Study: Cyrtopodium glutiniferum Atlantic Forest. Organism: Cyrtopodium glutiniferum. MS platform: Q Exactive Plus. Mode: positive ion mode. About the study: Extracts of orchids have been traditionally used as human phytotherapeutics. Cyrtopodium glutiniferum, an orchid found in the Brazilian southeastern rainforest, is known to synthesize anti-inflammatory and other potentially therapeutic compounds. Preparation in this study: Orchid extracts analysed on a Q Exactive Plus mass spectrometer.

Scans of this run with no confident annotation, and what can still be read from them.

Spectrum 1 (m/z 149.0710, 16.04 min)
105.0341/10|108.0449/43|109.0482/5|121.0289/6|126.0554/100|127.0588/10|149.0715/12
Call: Tentative composition C8H9N2O+. Much of the strong signal is not assigned to this ion.

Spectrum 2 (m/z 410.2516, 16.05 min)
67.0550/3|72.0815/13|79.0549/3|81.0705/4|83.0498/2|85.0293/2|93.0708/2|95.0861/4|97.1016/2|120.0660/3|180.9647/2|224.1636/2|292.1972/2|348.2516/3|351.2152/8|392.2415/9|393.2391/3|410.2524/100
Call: Tentative composition C20H37NNaO6+.
Annotated peaks: 410.2524 C20H37NNaO6+ precursor; 392.2415 C20H35NNaO5+ (loss of H2O); 351.2152 C18H32NaO5+ (loss of C2H5NO); 348.2516 C19H35NNaO3+ (loss of CH2O3); 224.1636 C11H23NNaO2+ (loss of C9H14O4); 120.0660 C4H10NO3+; 97.1016 C7H13+; 95.0861 C7H11+; 93.0708 C7H9+; 85.0293 C4H5O2+; 83.0498 C5H7O+; 81.0705 C6H9+; 79.0549 C6H7+; 72.0815 C4H10N+; 67.0550 C5H7+

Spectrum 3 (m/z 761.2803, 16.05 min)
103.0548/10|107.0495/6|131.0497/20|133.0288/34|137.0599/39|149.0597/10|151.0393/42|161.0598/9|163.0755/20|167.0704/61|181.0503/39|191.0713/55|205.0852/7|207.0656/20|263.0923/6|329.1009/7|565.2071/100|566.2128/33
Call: Tentative composition C41H45O14+.
Annotated peaks: 263.0923 C14H15O5+; 207.0656 C11H11O4+; 191.0713 C11H11O3+; 181.0503 C9H9O4+; 167.0704 C9H11O3+; 163.0755 C10H11O2+; 161.0598 C10H9O2+; 151.0393 C8H7O3+; 149.0597 C9H9O2+; 137.0599 C8H9O2+; 133.0288 C8H5O2+; 131.0497 C9H7O+; 107.0495 C7H7O+; 103.0548 C8H7+

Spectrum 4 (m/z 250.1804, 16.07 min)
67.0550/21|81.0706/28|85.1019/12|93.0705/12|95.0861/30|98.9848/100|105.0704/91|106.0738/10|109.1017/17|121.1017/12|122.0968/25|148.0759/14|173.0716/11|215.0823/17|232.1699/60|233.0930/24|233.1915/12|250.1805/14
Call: C15H24NO2+; most likely C15H23NO2 as [M+H]+. No structure assigned.
Annotated peaks: 250.1805 C15H24NO2+ precursor; 232.1699 C15H22NO+ (loss of H2O); 148.0759 C9H10NO+ (loss of C6H14O); 122.0968 C8H12N+ (loss of C7H12O2); 121.1017 C9H13+ (loss of C6H11NO2); 109.1017 C8H13+ (loss of C7H11NO2); 105.0704 C8H9+ (loss of C7H15NO2); 95.0861 C7H11+ (loss of C8H13NO2); 93.0705 C7H9+ (loss of C8H15NO2); 85.1019 C6H13+ (loss of C9H11NO2); 81.0706 C6H9+ (loss of C9H15NO2); 67.0550 C5H7+ (loss of C10H17NO2)

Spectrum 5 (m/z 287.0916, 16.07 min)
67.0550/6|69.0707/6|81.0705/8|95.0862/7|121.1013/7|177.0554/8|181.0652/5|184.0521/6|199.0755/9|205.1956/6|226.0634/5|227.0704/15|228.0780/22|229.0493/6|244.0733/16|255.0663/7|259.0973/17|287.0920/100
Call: C16H15O5+; most likely C16H14O5 as [M+H]+. No structure assigned.
Annotated peaks: 287.0920 C16H15O5+ precursor; 259.0973 C15H15O4+ (loss of CO); 255.0663 C15H11O4+ (loss of CH4O); 244.0733 C14H12O4+•; 227.0704 C14H11O3+ (loss of C2H4O2); 226.0634 C14H10O3+•; 199.0755 C13H11O2+ (loss of C3H4O3); 184.0521 C12H8O2+•; 181.0652 C13H9O+ (loss of C3H6O4); 177.0554 C10H9O3+ (loss of C6H6O2); 81.0705 C6H9+; 69.0707 C5H9+; 67.0550 C5H7+

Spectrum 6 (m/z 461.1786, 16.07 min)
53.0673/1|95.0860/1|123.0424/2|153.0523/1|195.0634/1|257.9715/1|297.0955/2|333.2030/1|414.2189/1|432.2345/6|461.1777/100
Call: Tentative composition C22H30NaO9+.

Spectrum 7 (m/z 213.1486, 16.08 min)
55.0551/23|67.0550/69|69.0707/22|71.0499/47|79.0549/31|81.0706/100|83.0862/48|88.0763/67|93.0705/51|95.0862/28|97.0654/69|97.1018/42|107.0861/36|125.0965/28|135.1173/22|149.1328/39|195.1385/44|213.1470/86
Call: Mass differences fit H2O to 195.1385, CH2O2 + H2O to 149.1328. By mass alone: 149.1328 C11H17+, 135.1173 C10H15+, 125.0965 C8H13O+, 107.0861 C8H11+, 97.1018 C7H13+, 97.0654 C6H9O+, 95.0862 C7H11+, 93.0705 C7H9+, 83.0862 C6H11+, 81.0706 C6H9+, 79.0549 C6H7+, 71.0499 C4H7O+, 67.0550 C5H7+.

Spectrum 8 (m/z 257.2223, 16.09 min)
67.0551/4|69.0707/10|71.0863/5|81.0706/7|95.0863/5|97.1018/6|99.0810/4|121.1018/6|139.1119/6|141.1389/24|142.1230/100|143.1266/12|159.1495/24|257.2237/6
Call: C14H29N2O2+; most likely C14H28N2O2 as [M+H]+. No structure assigned.
Chance of each structure for C14H28N2O2 [M+H]+: N-[2-(hexanoylamino)ethyl]hexanamide, CCCCCC(=O)NCCNC(=O)CCCCC, p=0.41; not listed, p=0.59
Annotated peaks: 257.2237 C14H29N2O2+ precursor; 159.1495 C8H19N2O+ (loss of C6H10O); 142.1230 C8H16NO+ (loss of C6H13NO); 141.1389 C8H17N2+ (loss of C6H12O2); 139.1119 C9H15O+ (loss of C5H14N2O); 121.1018 C9H13+ (loss of C5H16N2O2); 99.0810 C6H11O+ (loss of C8H18N2O); 97.1018 C7H13+ (loss of C7H16N2O2); 95.0863 C7H11+ (loss of C7H18N2O2); 81.0706 C6H9+ (loss of C8H20N2O2); 71.0863 C5H11+ (loss of C9H18N2O2); 69.0707 C5H9+ (loss of C9H20N2O2); 67.0551 C5H7+ (loss of C9H22N2O2)

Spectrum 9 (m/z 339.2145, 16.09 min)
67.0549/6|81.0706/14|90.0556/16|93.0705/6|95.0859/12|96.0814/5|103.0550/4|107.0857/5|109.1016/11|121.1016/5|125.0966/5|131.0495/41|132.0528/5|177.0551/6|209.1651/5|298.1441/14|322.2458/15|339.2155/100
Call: By mass alone: 125.0966 C8H13O+, 121.1016 C9H13+, 109.1016 C8H13+, 107.0857 C8H11+, 103.0550 C8H7+, 96.0814 C6H10N+, 95.0859 C7H11+, 93.0705 C7H9+, 90.0556 C3H8NO2+, 81.0706 C6H9+, 67.0549 C5H7+.

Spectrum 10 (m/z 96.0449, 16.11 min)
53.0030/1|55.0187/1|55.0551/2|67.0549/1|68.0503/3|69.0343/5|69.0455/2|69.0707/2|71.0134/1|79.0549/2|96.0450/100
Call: Tentative composition C5H6NO+.
Annotated peaks: 96.0450 C5H6NO+ precursor; 69.0343 C4H5O+ (loss of HCN); 68.0503 C4H6N+ (loss of CO); 55.0187 C3H3O+ (loss of C2H3N); 53.0030 C3HO+ (loss of C2H5N)

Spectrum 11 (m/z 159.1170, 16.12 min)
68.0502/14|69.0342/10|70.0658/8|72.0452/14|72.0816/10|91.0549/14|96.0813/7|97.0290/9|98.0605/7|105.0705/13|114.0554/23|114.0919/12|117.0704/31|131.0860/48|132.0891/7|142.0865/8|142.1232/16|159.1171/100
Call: Mass differences fit C2H4 to 131.0860, C3H6 to 117.0704, C5H8 to 91.0549. By mass alone: 131.0860 C10H11+, 117.0704 C9H9+, 105.0705 C8H9+, 91.0549 C7H7+.

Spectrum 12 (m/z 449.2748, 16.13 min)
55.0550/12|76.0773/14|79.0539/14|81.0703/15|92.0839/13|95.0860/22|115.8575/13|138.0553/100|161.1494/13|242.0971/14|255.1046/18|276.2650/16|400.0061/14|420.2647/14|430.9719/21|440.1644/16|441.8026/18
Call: Tentative composition C22H41O9+. Another ion of the same compound would help confirm this. Much of the strong signal is not assigned to this ion.

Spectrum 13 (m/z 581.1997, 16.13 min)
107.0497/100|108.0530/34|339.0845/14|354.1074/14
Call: C29H34NaO11+; most likely C29H34O11 as [M+Na]+. No structure assigned. A better scan would help confirm this.
Annotated peaks: 339.0845 C17H16NaO6+; 107.0497 C7H7O+

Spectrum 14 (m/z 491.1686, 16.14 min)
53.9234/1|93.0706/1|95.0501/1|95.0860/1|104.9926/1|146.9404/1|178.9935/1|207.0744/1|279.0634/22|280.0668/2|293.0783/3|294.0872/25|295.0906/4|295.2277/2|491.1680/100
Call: C26H28NaO8+; most likely C26H28O8 as [M+Na]+. No structure assigned.
Chance of each structure for C26H28O8 [M+Na]+: COc1cc(C(O)C(CO)Oc2c(OC)cc3c(c2OC)-c2ccc(O)cc2CC3)ccc1O (in silico), p=0.14; not listed, p=0.86
Annotated peaks: 491.1680 C26H28NaO8+ precursor; 294.0872 C16H15NaO4+•; 279.0634 C15H12NaO4+; 95.0860 C7H11+; 95.0501 C6H7O+; 93.0706 C7H9+

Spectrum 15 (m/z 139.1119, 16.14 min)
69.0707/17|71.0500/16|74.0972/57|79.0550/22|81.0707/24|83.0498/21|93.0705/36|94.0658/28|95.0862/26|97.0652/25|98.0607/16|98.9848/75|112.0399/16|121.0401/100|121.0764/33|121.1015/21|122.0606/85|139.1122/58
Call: C9H15O+; most likely C9H14O as [M+H]+. No structure assigned. Much of the strong signal is not assigned to this ion.

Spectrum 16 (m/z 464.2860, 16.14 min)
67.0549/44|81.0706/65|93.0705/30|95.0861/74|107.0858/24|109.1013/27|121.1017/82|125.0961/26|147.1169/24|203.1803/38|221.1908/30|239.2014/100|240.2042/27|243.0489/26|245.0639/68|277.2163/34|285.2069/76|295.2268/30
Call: C22H42NO9+; most likely C22H38O9 as [M+NH4]+. No structure assigned. Another ion of the same compound would help confirm this.
Annotated peaks: 285.2069 C16H29O4+ (loss of C6H13NO5); 239.2014 C15H27O2+; 221.1908 C15H25O+; 203.1803 C15H23+; 147.1169 C11H15+; 125.0961 C8H13O+; 121.1017 C9H13+; 109.1013 C8H13+; 107.0858 C8H11+; 95.0861 C7H11+; 93.0705 C7H9+; 81.0706 C6H9+; 67.0549 C5H7+

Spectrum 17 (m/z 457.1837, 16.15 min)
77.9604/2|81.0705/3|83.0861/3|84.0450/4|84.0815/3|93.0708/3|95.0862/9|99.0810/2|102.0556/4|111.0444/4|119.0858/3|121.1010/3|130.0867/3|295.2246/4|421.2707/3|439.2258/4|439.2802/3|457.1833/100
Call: By mass alone: 130.0867 C6H12NO2+, 119.0858 C9H11+, 111.0444 C6H7O2+, 102.0556 C4H8NO2+, 99.0810 C6H11O+, 95.0862 C7H11+, 84.0815 C5H10N+, 84.0450 C4H6NO+, 83.0861 C6H11+, 81.0705 C6H9+.

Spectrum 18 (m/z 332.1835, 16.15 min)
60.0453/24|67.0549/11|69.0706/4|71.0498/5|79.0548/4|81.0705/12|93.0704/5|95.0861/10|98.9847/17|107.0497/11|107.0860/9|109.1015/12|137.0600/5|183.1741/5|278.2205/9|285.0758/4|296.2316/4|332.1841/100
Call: By mass alone: 109.1015 C8H13+, 107.0860 C8H11+, 107.0497 C7H7O+, 95.0861 C7H11+, 93.0704 C7H9+, 81.0705 C6H9+, 79.0548 C6H7+, 71.0498 C4H7O+, 69.0706 C5H9+, 67.0549 C5H7+.

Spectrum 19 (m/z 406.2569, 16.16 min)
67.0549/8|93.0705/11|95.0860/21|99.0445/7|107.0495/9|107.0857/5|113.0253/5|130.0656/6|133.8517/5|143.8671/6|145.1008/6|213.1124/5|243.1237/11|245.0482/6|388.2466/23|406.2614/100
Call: Mass differences fit H2O to 388.2466. Ranked ion formulas (unconfirmed): C21H37NNaO5+ 0.59. The first would be C21H37NO5 as [M+Na]+. Assuming C21H37NNaO5+: assigned ions: 388.2466 C21H35NNaO4+, 243.1237 C12H19O5+, 213.1124 C11H17O4+, 145.1008 C11H13+, 130.0656 C9H8N+, 107.0857 C8H11+, 107.0495 C7H7O+, 99.0445 C5H7O2+, 95.0860 C7H11+, 93.0705 C7H9+, 67.0549 C5H7+.

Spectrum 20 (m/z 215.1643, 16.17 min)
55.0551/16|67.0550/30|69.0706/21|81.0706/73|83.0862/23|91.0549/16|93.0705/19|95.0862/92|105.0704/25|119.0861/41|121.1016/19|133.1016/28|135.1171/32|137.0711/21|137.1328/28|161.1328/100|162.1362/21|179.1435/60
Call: C12H23O3+; most likely C12H22O3 as [M+H]+. No structure assigned.
Annotated peaks: 179.1435 C12H19O+ (loss of 2 H2O); 161.1328 C12H17+ (loss of 3 H2O); 137.1328 C10H17+ (loss of C2H6O3); 135.1171 C10H15+ (loss of C2H8O3); 133.1016 C10H13+ (loss of C2H10O3); 121.1016 C9H13+ (loss of C3H10O3); 119.0861 C9H11+ (loss of C3H12O3); 105.0704 C8H9+ (loss of C4H14O3); 95.0862 C7H11+ (loss of C5H12O3); 93.0705 C7H9+ (loss of C5H14O3); 91.0549 C7H7+ (loss of C5H16O3); 83.0862 C6H11+ (loss of C6H12O3); 81.0706 C6H9+ (loss of C6H14O3); 69.0706 C5H9+ (loss of C7H14O3); 67.0550 C5H7+ (loss of C7H16O3); 55.0551 C4H7+ (loss of C8H16O3)

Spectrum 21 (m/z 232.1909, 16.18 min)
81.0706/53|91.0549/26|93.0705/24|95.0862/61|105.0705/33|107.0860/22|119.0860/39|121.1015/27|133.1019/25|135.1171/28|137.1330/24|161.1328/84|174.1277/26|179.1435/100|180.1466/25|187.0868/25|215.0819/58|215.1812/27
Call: Tentative composition C12H26NO3+.
Annotated peaks: 179.1435 C12H19O+ (loss of 2 H2O + NH3); 161.1328 C12H17+ (loss of H9NO3); 137.1330 C10H17+ (loss of C2H9NO3); 135.1171 C10H15+ (loss of C2H11NO3); 133.1019 C10H13+ (loss of C2H13NO3); 121.1015 C9H13+ (loss of C3H13NO3); 119.0860 C9H11+ (loss of C3H15NO3); 107.0860 C8H11+ (loss of C4H15NO3); 105.0705 C8H9+ (loss of C4H17NO3); 95.0862 C7H11+ (loss of C5H15NO3); 93.0705 C7H9+ (loss of C5H17NO3); 91.0549 C7H7+ (loss of C5H19NO3); 81.0706 C6H9+ (loss of C6H17NO3)

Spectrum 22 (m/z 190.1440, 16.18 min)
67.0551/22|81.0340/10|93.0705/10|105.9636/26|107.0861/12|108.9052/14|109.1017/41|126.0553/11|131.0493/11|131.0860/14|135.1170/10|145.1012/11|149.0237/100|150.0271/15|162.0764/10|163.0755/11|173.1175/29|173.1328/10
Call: Ion formula C9H20NO3+; adduct and structure open. Much of the strong signal is not assigned to this ion.

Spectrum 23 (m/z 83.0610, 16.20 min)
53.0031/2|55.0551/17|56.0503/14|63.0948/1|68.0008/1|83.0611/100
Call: C4H7N2+; most likely C4H6N2 as [M+H]+. No structure assigned.

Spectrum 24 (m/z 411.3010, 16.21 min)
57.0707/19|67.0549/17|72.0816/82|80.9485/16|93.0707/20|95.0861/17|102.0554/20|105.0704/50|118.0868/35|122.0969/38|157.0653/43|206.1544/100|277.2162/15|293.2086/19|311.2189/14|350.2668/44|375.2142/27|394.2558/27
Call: Tentative composition C26H39N2O2+.
Annotated peaks: 206.1544 C13H20NO+; 157.0653 C11H9O+; 122.0969 C8H12N+; 118.0868 C5H12NO2+; 105.0704 C8H9+; 102.0554 C4H8NO2+; 95.0861 C7H11+; 93.0707 C7H9+; 72.0816 C4H10N+; 67.0549 C5H7+; 57.0707 C4H9+

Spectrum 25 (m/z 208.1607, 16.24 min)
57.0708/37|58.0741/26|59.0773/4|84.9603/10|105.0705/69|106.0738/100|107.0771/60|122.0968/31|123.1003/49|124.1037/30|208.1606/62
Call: Tentative composition C13H20NO+. What was isolated is the M+2 isotope of that ion.
